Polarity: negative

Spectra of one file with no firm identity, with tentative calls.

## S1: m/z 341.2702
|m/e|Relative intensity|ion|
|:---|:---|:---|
|70.045|53||
|102.948|12||
|224.861|15||
|267.269|100|C18H35O-|
|269.285|17|C18H37O-|
Assignment: Tentative composition C20H37O4-.

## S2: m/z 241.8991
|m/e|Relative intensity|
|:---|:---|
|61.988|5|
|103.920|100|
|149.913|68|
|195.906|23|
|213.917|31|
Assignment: Reads as inorganic or metal-containing ion.

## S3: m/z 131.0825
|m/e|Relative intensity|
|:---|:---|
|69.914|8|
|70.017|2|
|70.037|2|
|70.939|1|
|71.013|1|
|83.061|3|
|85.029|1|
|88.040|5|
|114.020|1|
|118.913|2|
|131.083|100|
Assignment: C5H11N2O2-; most likely C5H12N2O2 as [M-H]-. No structure assigned.

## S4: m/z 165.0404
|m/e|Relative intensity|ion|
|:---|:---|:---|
|59.013|13|C2H3O2- acetate or sugar cross-ring ion|
|75.008|100|C2H3O3-|
|87.008|3||
|89.024|3||
|99.009|8|C4H3O3-|
|129.020|11|C5H5O4-|
|147.030|6|C5H7O5-|
|165.040|49|C5H9O6- (precursor)|
Assignment: [M-H]- of C5H10O6, probably Xylonic acid, O=C(O)C(O)C(O)C(O)CO. Likely class: Organooxygen compounds.
Chance of each structure for C5H10O6 [M-H]-: Xylonic acid, O=C(O)C(O)C(O)C(O)CO: 78% | something else: 22%

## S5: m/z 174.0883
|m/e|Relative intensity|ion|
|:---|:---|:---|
|88.040|5|C3H6NO2-|
|131.083|100|C5H11N2O2-|
|132.030|3||
Assignment: [M-H]- of C6H13N3O3; best candidate, uncertain: Citrulline, NC(=O)NCCCC(N)C(=O)O. Likely class: Carboxylic acids and derivatives.
Chance of each structure for C6H13N3O3 [M-H]-: Citrulline, NC(=O)NCCCC(N)C(=O)O: 53% | something else: 47%

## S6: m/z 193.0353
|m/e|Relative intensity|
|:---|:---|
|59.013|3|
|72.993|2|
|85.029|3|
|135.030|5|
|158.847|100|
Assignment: C6H9O7-; most likely C6H10O7 as [M-H]-. No structure assigned. Some main peaks are unassigned, so the spectrum may be mixed.

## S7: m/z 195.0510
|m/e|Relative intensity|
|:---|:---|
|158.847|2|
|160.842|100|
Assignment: Tentative composition C6H11O7-. Some main peaks are unassigned, so the spectrum may be mixed.

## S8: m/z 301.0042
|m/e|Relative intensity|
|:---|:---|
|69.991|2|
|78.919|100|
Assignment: Reads as inorganic or metal-containing ion.

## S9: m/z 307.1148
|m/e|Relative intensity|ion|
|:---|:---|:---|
|70.022|4||
|70.043|9||
|87.008|8|C3H3O3-|
|101.024|12|C4H5O3-|
|102.056|8|C4H8NO2-|
|127.051|21|C5H7N2O2-|
|128.035|22|C5H6NO3-|
|145.062|100|C5H9N2O3-|
|146.046|28|C5H8NO4-|
|217.083|16|C8H13N2O5-|
|218.068|3||
Assignment: C11H19N2O8-; most likely C11H20N2O8 as [M-H]-. No structure assigned. Likely class: Carboxylic acids and derivatives.

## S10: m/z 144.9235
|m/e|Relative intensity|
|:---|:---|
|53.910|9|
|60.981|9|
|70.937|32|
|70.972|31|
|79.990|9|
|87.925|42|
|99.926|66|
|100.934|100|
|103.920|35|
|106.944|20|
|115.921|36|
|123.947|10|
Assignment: Reads as inorganic or metal-containing ion.

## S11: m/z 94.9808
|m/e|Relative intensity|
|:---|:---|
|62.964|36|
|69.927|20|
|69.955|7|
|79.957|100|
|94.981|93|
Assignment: [M-H]- of CH4O3S; best candidate, uncertain: Methanesulfonic acid, CS(=O)(=O)O. Likely class: Organic sulfonic acids and derivatives.
Chance of each structure for CH4O3S [M-H]-: Methanesulfonic acid, CS(=O)(=O)O: 60% | C=S(=O)(O)O: 4% | something else: 36%

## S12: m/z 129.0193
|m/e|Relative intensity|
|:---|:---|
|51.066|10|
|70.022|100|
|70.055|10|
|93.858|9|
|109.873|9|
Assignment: Composition C5H5O4-; not identified further. Some main peaks are unassigned, so the spectrum may be mixed.

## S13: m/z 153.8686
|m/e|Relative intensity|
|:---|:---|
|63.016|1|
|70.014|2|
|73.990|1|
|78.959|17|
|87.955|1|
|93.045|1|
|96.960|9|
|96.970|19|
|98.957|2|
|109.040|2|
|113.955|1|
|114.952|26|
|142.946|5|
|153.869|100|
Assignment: Reads as inorganic or metal-containing ion.

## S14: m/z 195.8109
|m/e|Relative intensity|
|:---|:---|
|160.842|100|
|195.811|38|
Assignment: Reads as inorganic or metal-containing ion.

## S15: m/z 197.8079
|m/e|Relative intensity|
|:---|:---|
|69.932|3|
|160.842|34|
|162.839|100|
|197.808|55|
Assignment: Reads as inorganic or metal-containing ion.

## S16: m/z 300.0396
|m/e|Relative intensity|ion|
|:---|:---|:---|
|79.957|2||
|80.965|5|HO3S-|
|96.960|79|HO4S- hydrogen sulfate|
|130.051|8|C5H8NO3-|
|138.971|100|C2H3O5S-|
|180.982|8|C4H5O6S-|
|198.992|80|C4H7O7S-|
|300.040|78|C8H14NO9S- (precursor)|
Assignment: [M-H]- of C8H15NO9S, probably N-Acetylglucosamine 6-sulfate, CC(=O)NC1C(O)OC(COS(=O)(=O)O)C(O)C1O. Likely class: Organooxygen compounds.
Chance of each structure for C8H15NO9S [M-H]-: N-Acetylglucosamine 6-sulfate, CC(=O)NC1C(O)OC(COS(=O)(=O)O)C(O)C1O: 71% | N-Acetylgalactosamine 6-sulfate, CC(=O)NC(C=O)C(O)C(O)C(O)COS(=O)(=O)O: 3% | something else: 26%

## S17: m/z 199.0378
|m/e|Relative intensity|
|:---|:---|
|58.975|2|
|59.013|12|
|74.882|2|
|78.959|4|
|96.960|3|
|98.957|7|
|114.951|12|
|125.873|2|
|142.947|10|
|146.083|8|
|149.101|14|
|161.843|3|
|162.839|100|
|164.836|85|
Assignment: Reads as inorganic or metal-containing ion.

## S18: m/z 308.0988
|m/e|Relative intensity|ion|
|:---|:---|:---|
|59.013|2||
|87.009|100|C3H3O3-|
|98.061|15|C5H8NO-|
|101.024|3||
|102.056|26|C4H8NO2-|
|128.035|38|C5H6NO3-|
|146.046|81|C5H8NO4-|
|170.046|13|C7H8NO4-|
|200.056|9|C8H10NO5-|
|218.066|8|C8H12NO6-|
|308.098|5|C11H18NO9- (precursor)|
Assignment: [M-H]- of C11H19NO9; best candidate, uncertain: N-acetylneuraminate, CC(=O)NC1C(O)CC(O)(C(=O)O)OC1C(O)C(O)CO. Likely class: Organooxygen compounds.
Chance of each structure for C11H19NO9 [M-H]-: N-acetylneuraminate, CC(=O)NC1C(O)CC(O)(C(=O)O)OC1C(O)C(O)CO: 52% | Aceneuramic acid, CC(=O)NC(C(O)CC(=O)C(=O)O)C(O)C(O)C(O)CO: 15% | 3-acetyl-5-amino-4,6,7,8,9-pentahydroxy-2-oxononanoic acid, CC(=O)C(C(=O)C(=O)O)C(O)C(N)C(O)C(O)C(O)CO: 9% | NC(CCC(=O)O)C(=O)OC(C=O)C(O)C(O)C(O)CO: 6% | something else: 18%

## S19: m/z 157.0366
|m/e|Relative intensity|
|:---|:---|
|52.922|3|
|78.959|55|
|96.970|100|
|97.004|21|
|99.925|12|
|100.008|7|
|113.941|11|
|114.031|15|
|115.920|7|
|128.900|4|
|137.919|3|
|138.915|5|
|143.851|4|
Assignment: Composition C4H5N4O3-; not identified further. Some main peaks are unassigned, so the spectrum may be mixed.

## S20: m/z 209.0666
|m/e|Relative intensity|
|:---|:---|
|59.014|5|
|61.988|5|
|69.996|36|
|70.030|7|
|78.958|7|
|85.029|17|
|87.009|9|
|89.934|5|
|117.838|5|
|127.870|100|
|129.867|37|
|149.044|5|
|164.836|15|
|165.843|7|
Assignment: Tentative composition C7H13O7-. Some main peaks are unassigned, so the spectrum may be mixed.

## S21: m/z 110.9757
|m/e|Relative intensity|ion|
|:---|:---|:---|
|69.956|4||
|79.957|40||
|80.965|4|HO3S-|
|95.952|8||
|110.976|100|CH3O4S- (precursor)|
Assignment: [M-H]- of CH4O4S, probably Methyl bisulfate, COS(=O)(=O)O. Likely class: Organic sulfuric acids and derivatives.
Chance of each structure for CH4O4S [M-H]-: Methyl bisulfate, COS(=O)(=O)O: 81% | something else: 19%

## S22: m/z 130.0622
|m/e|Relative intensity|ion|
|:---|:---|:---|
|52.036|3||
|61.934|3||
|69.986|3||
|70.037|6||
|86.864|3||
|88.040|100|C3H6NO2-|
|126.844|4||
Assignment: [M-H]- of C4H9N3O2; best candidate, uncertain: Creatine, CN(CC(=O)O)C(=N)N. Likely class: Carboxylic acids and derivatives.
Chance of each structure for C4H9N3O2 [M-H]-: Creatine, CN(CC(=O)O)C(=N)N: 52% | something else: 48%

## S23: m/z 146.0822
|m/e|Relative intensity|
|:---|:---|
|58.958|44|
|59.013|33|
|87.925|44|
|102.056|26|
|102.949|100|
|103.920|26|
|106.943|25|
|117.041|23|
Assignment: Composition C6H12NO3-; not identified further. Some main peaks are unassigned, so the spectrum may be mixed.

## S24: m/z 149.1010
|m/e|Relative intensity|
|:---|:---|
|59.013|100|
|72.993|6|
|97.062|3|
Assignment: Unknown.

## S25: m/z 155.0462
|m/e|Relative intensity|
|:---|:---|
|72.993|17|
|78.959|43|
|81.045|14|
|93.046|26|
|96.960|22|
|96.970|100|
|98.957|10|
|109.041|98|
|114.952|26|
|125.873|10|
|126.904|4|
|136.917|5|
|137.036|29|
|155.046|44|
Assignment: Composition C6H7N2O3-; not identified further.

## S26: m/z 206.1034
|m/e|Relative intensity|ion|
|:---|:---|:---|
|50.970|7||
|59.013|16|C2H3O2-|
|71.014|8|C3H3O2-|
|73.029|15|C3H5O2-|
|78.959|9||
|85.029|9|C4H5O2-|
|87.009|72|C3H3O3-|
|118.992|7||
|125.873|100||
|146.082|17|C6H12NO3-|
|160.842|11||
|161.849|8||
|162.983|7||
|185.171|8||
Assignment: Tentative composition C8H16NO5-.

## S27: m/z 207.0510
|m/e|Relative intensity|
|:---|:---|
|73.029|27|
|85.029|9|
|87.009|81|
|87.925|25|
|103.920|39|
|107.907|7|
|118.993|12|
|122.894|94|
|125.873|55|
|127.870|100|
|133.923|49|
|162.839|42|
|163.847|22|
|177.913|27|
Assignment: C7H11O7-; most likely C7H12O7 as [M-H]-. No structure assigned. Some main peaks are unassigned, so the spectrum may be mixed.

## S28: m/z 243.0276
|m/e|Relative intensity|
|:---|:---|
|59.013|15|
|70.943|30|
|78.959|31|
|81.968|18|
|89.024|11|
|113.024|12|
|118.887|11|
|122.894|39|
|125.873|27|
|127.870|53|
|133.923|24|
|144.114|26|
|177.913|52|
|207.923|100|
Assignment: Reads as inorganic or metal-containing ion.

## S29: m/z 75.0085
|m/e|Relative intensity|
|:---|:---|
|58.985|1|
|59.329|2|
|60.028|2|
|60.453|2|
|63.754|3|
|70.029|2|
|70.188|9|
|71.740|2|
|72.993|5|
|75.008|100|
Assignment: Tentative composition C2H3O3-.
